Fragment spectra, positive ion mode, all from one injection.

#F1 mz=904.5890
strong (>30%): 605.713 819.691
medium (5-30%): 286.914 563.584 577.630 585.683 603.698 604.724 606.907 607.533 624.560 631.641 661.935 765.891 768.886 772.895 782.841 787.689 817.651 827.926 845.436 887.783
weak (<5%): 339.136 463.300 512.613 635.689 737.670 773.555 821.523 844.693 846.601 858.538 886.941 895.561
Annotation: Ion formula probably C47H87NO13P+. Much of the strong signal is not assigned to this ion. Eluted at 87.9 min.

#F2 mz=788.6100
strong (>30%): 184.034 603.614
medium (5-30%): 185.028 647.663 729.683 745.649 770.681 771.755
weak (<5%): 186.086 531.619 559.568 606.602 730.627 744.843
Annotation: Ion formula probably C44H87NO8P+. A better scan would help confirm this. Eluted at 87.5 min.

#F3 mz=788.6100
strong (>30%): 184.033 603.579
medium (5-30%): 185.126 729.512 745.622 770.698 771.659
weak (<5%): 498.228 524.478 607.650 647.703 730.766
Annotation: Ion formula probably C44H87NO8P+. A better scan would help confirm this. Eluted at 88.6 min.

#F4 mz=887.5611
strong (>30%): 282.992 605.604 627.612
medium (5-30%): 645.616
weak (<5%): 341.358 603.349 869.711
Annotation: Ion formula probably C47H84O13P+. Another ion of the same compound would help confirm this. Eluted at 87.8 min.

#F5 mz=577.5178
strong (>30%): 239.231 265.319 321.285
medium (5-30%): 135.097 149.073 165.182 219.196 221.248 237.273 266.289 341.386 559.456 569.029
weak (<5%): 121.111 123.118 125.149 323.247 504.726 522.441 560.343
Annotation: Ion formula probably C37H69O4+. Much of the strong signal is not assigned to this ion. Eluted at 87.7 min.

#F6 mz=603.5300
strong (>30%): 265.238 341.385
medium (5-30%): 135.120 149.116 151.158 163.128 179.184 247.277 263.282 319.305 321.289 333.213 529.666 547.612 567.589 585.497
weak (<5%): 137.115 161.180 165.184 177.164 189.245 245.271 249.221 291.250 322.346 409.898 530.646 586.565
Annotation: Ion formula probably C39H71O4+. A better scan would help confirm this. Much of the strong signal is not assigned to this ion. Eluted at 87.2 min.

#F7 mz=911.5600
strong (>30%): 651.571 [C44H75O3+]
medium (5-30%): 282.972 629.654 649.585 650.571 669.628
weak (<5%): 283.884
Annotation: Tentatively the lipid PI 40:6 (C49H83O13P, [M+H]+). A better scan would help confirm this. Estimated probability 0.63. Eluted at 87.0 min.

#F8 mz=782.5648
strong (>30%): 146.981 [C2H5NaO4P+] 184.073
medium (5-30%): 577.515 [C35H70NaO4+] 599.499 [C37H68NaO4+ (C5H14NO4P lost)]
weak (<5%): 723.485
Annotation: Ion formula probably C42H82NNaO8P+. Estimated probability 0.64. Eluted at 87.3 min.

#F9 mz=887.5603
strong (>30%): 282.964 605.578 627.593 [C39H79O5+]
medium (5-30%): 645.686
weak (<5%): 626.938 869.777
Annotation: Tentatively the lipid PI 38:4 (C47H83O13P, [M+H]+). A better scan would help confirm this. Estimated probability 0.65. Eluted at 86.7 min.

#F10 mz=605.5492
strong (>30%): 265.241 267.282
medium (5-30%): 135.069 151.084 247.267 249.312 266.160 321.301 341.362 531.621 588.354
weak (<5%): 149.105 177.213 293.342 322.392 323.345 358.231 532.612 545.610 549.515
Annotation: Ion formula probably C39H73O4+. A better scan would help confirm this. Much of the strong signal is not assigned to this ion. Eluted at 88.5 min.

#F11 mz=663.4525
strong (>30%): 495.264 [C30H40O4P+ (C12H24 lost)] 551.327 [C34H48O4P+ (C8H16 lost)]
medium (5-30%): 439.202 [C26H32O4P+] 607.388 [C38H56O4P+ (C4H8 lost)]
Annotation: Likely Tris(2,4-di-tert-butylphenyl)phosphate, CC(C)(C)c1ccc(OP(=O)(Oc2ccc(C(C)(C)C)cc2C(C)(C)C)Oc2ccc(C(C)(C)C)cc2C(C)(C)C)c(C(C)(C)C)c1 or a close isomer (C42H63O4P, [M+H]+). Likely class: Organic phosphoric acids and derivatives. Estimated probability 0.75. Eluted at 87.1 min.
Possible structures for C42H63O4P [M+H]+ (probability): Tris(2,4-di-tert-butylphenyl)phosphate, CC(C)(C)c1ccc(OP(=O)(Oc2ccc(C(C)(C)C)cc2C(C)(C)C)Oc2ccc(C(C)(C)C)cc2C(C)(C)C)c(C(C)(C)C)c1: 0.43 | tris(3,5-ditert-butylphenyl) phosphate, CC(C)(C)c1cc(OP(=O)(Oc2cc(C(C)(C)C)cc(C(C)(C)C)c2)Oc2cc(C(C)(C)C)cc(C(C)(C)C)c2)cc(C(C)(C)C)c1: 0.04 | something else: 0.53

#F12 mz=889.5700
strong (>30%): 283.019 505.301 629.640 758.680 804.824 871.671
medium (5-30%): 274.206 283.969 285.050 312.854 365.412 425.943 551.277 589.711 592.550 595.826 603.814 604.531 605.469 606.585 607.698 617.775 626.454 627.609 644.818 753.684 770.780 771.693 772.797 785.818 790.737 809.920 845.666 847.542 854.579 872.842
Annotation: Ion formula probably C47H84O13P+. The selected precursor is its M+2 isotope peak. Eluted at 88.2 min.

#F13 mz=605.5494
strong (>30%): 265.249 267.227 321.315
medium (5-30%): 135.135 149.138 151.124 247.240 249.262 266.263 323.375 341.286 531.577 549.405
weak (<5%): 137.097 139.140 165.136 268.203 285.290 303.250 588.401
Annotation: Ion formula probably C39H73O4+. Much of the strong signal is not assigned to this ion. Eluted at 87.4 min.

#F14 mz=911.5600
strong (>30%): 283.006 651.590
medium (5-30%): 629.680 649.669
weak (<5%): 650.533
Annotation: Probably PI 38:3, C47H85O13P, as [M+Na]+. A better scan would help confirm this. Estimated probability 0.88. Eluted at 88.0 min.

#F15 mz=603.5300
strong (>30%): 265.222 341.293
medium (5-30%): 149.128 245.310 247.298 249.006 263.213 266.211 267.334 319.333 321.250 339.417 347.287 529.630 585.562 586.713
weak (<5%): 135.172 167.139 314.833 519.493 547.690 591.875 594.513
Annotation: Ion formula C39H71O4+; adduct and structure open. A better scan would help confirm this. Much of the strong signal is not assigned to this ion. Eluted at 88.3 min.

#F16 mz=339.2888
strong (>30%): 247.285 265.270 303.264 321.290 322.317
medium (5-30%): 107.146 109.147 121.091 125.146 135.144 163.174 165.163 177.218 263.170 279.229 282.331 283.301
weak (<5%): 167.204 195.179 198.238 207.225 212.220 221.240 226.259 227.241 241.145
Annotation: Ion formula C21H39O3+; adduct and structure open. A better scan would help confirm this. Much of the strong signal is not assigned to this ion. Eluted at 87.5 min.

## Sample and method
Organism or sample type: Homo sapiens
MS platform: LTQ Orbitrap Velos
Study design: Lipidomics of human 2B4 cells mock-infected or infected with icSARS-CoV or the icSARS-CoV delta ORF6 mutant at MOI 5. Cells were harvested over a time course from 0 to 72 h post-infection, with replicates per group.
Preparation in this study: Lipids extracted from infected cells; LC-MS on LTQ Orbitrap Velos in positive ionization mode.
Sample metadata: treatment: icSARS-CoV infection; dose: MOI 5; material: cells; time: 48 h post-infection; strain: 2B4; method: lipidomics, positive ionization, LTQ Orbitrap Velos
Title: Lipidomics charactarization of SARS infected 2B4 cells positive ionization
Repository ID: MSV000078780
